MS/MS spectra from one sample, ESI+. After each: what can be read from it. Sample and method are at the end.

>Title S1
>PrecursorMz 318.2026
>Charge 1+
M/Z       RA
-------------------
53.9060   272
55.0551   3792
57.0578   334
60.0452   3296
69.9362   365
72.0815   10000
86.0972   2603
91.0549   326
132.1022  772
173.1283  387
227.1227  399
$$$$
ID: Best ion formula, uncertain: C14H28N3O5+. (p = 0.63). Observed at 631 s.
Candidates for C14H27N3O5 [M+H]+, with the chance of each: Val-Ile-Ser, CCC(C)C(NC(=O)C(N)C(C)C)C(=O)NC(CO)C(=O)O (0.20); Val-Leu-Ser, CC(C)CC(NC(=O)C(N)C(C)C)C(=O)NC(CO)C(=O)O (0.07); Val-Ser-Ile, CCC(C)C(NC(=O)C(CO)NC(=O)C(N)C(C)C)C(=O)O (0.05); Ser-Leu-Val, CC(C)CC(NC(=O)C(N)CO)C(=O)NC(C(=O)O)C(C)C (0.05); Ser-Ile-Val, CCC(C)C(NC(=O)C(N)CO)C(=O)NC(C(=O)O)C(C)C (0.03); something else (0.60)
Peak assignments: m/z 55.0551 C4H7+; m/z 60.0452 C2H6NO+; m/z 72.0815 C4H10N+; m/z 86.0972 C5H12N+; m/z 132.1022 C6H14NO2+

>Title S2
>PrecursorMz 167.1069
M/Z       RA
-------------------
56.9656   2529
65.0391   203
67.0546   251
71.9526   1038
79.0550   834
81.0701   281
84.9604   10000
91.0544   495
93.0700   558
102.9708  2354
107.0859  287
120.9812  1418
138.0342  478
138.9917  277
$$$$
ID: Best ion formula, uncertain: C10H15O2+. The call may need more than this one scan. Much of the strong signal is not assigned to this ion. Observed at 632 s.

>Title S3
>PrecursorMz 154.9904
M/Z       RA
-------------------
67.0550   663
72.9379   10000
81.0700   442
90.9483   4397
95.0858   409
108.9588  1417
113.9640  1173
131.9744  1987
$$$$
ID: Reads as inorganic or metal-containing ion. (p = 0.80). Observed at 633 s.

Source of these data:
Acquired on: Thermo-Fisher Q-Orbitrap MS/MS
Study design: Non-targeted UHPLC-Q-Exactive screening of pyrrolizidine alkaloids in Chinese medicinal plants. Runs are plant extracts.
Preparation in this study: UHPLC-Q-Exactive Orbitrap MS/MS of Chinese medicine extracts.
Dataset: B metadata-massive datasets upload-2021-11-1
